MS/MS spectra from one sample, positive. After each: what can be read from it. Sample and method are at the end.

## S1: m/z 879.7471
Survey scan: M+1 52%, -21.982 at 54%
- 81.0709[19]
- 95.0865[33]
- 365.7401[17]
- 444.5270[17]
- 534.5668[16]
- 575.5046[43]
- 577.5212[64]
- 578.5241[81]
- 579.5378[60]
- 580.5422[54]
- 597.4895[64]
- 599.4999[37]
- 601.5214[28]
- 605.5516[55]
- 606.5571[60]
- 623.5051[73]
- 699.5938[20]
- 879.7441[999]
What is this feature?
The ion is C55H100NaO6+. Likely class: Glycerolipids. A better scan would help confirm this. Observed at 21.5 min. CE 25.
Peaks:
879.7441 = C55H100NaO6+ precursor
699.5938 = C43H80NaO5+
623.5051 = C39H68NaO4+
605.5516 = C37H74NaO4+
601.5214 = C37H70NaO4+
597.4895 = C37H66NaO4+
577.5212 = C35H70NaO4+
575.5046 = C35H68NaO4+
95.0865 = C7H11+
81.0709 = C6H9+

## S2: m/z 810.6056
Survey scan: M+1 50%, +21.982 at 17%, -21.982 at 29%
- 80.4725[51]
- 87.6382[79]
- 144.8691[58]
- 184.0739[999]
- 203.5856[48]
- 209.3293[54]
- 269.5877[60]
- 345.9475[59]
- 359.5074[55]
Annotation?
Ion C46H85NO8P+, likely [M+H]+ of C46H84NO8P; structure open. Likely class: Glycerophospholipids. Observed at 21.7 min. CE 25.
Peaks:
184.0739 = C5H15NO4P+

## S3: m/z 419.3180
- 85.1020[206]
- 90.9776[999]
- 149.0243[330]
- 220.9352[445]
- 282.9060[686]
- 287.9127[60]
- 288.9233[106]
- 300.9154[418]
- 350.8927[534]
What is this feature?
The ion is C26H43O4+. Some main peaks are unassigned, so the spectrum may be mixed. The spectrum may be mixed. Observed at 21.7 min. CE 25.

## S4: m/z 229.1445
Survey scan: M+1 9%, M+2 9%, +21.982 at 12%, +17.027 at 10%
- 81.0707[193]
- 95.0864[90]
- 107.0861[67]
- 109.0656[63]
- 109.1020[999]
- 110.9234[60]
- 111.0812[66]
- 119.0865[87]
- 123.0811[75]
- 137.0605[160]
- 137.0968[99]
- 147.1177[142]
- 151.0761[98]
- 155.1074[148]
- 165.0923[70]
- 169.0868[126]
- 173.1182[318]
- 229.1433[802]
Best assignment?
Tentative formulas, best first: C12H21O4+ (score 0.84, explains 84%). If right, neutral C12H20O4, [M+H]+. If C12H21O4+: peaks explained: 173.1182 C9H17O3+, 169.0868 C9H13O3+, 165.0923 C10H13O2+, 155.1074 C9H15O2+, 151.0761 C9H11O2+, 147.1177 C11H15+, 137.0968 C9H13O+, 123.0811 C8H11O+, 119.0865 C9H11+, 111.0812 C7H11O+, 109.1020 C8H13+, 109.0656 C7H9O+, 107.0861 C8H11+, 95.0864 C7H11+, 81.0707 C6H9+. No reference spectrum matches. Observed at 21.7 min. CE 25.

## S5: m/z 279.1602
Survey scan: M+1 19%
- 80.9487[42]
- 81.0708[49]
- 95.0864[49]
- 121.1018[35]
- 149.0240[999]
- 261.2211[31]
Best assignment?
Ion C16H23O4+, likely [M+H]+ of C16H22O4; structure open. Likely class: Benzene and substituted derivatives. Observed at 21.7 min. CE 25.
Structure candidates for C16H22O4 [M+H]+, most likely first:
Dibutyl phthalate, CCCCOC(=O)c1ccccc1C(=O)OCCCC (30%)
Diisobutyl phthalate, CC(C)COC(=O)c1ccccc1C(=O)OCC(C)C (7%)
MEHP, CCCCC(CC)COC(=O)c1ccccc1C(=O)O (5%)
other (58%)
Peaks:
149.0240 = C8H5O3+
95.0864 = C7H11+
81.0708 = C6H9+

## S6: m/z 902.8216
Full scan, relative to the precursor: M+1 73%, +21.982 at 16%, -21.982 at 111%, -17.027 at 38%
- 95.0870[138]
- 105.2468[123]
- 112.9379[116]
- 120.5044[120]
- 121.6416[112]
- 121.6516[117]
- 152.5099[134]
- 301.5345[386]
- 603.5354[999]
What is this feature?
The ion is C57H108NO6+. Observed at 21.5 min. CE 25.

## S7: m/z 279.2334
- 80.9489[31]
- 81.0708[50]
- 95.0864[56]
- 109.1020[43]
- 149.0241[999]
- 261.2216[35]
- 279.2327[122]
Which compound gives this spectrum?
The ion is C18H31O2+. Some main peaks are unassigned, so the spectrum may be mixed. The spectrum may be mixed. Observed at 21.5 min. CE 25.

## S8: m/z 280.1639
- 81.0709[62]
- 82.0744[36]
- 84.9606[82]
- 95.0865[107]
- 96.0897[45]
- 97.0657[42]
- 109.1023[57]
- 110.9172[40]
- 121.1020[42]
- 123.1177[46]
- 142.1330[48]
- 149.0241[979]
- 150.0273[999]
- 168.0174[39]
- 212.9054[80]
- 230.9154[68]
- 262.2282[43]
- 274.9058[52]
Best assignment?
The ion is C16H23O4+. Likely class: Benzene and substituted derivatives. What was isolated is the M+1 isotope of that ion. The spectrum may be mixed. Observed at 21.5 min. CE 25.

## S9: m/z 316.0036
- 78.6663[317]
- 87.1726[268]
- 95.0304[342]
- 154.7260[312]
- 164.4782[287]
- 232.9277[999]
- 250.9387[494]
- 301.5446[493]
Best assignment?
Reads as inorganic or metal-containing ion. A better scan would help confirm this. The spectrum may be mixed. Observed at 21.6 min. CE 25.

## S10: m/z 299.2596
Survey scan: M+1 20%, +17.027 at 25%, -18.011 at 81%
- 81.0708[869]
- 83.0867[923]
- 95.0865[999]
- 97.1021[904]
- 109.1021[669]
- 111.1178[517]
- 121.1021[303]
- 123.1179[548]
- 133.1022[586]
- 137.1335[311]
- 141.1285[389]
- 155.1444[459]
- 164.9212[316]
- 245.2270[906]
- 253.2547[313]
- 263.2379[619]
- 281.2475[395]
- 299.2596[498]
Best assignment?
Ion C18H35O3+, likely [M+H]+ of C18H34O3; structure open. Observed at 21.5 min. CE 25.
Structure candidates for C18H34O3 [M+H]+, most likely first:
FA 18:1+1O, CCCCCCCCC1OC1CCCCCCCC(=O)O (8%)
10-Oxooctadecanoic acid, CCCCCCCCC(=O)CCCCCCCCC(=O)O (5%)
12-Oxooctadecanoic acid, CCCCCCC(=O)CCCCCCCCCCC(=O)O (4%)
other (83%)
Peaks:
299.2596 = C18H35O3+ precursor
253.2547 = C17H33O+ loss of CH2O2
155.1444 = C10H19O+
141.1285 = C9H17O+
137.1335 = C10H17+
133.1022 = C10H13+
123.1179 = C9H15+
121.1021 = C9H13+
111.1178 = C8H15+
109.1021 = C8H13+
97.1021 = C7H13+
95.0865 = C7H11+
83.0867 = C6H11+
81.0708 = C6H9+

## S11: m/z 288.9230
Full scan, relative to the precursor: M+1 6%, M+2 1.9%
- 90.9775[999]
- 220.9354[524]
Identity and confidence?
Reads as inorganic or metal-containing ion. Observed at 21.7 min. CE 25.

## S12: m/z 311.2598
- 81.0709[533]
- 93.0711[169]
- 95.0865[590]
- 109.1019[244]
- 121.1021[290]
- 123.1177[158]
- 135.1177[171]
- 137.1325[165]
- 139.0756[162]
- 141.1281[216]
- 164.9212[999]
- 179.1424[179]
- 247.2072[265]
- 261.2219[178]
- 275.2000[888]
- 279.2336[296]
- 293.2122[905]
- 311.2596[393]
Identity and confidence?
Tentative composition C19H35O3+. The call may need more than this one scan. The spectrum may be mixed. Observed at 21.6 min. CE 25.

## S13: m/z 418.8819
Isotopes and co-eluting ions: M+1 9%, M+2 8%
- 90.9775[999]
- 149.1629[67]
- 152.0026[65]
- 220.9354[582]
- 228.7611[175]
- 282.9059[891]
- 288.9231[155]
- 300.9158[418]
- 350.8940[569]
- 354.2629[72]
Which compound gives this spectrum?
Reads as inorganic or metal-containing ion. Observed at 21.6 min. CE 25.

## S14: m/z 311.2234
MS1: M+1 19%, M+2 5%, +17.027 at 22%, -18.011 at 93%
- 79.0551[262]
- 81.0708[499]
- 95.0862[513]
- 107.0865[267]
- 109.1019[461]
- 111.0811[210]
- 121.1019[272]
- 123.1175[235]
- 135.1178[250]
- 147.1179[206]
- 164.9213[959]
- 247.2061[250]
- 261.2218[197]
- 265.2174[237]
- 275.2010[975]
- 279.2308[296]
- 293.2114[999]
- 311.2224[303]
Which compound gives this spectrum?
The ion is C18H31O4+. Observed at 21.7 min. CE 25.

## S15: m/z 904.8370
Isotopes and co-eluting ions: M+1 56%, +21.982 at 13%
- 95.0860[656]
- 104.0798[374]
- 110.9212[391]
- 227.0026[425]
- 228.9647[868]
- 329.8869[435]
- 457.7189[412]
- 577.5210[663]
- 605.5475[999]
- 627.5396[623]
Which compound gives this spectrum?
The ion is C57H110NO6+. Observed at 21.7 min. CE 25.

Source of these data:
Source: Mus musculus
Acquired on: Thermo Q Exactive Plus Orbitrap
Study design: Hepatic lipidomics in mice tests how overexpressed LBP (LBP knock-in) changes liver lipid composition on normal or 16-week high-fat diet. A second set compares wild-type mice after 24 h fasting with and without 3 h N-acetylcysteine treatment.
Sample metadata: method: positive mode, reversed phase C18; time: 16 weeks; material: liver; genotype: wild type; treatment: high-fat diet
Study: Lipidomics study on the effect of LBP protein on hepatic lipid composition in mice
